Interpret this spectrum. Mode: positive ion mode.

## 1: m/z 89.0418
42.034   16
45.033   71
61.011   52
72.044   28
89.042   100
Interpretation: Likely formula C4H8S ([M+H]+, ion C4H9S+). Energy setting: 30.
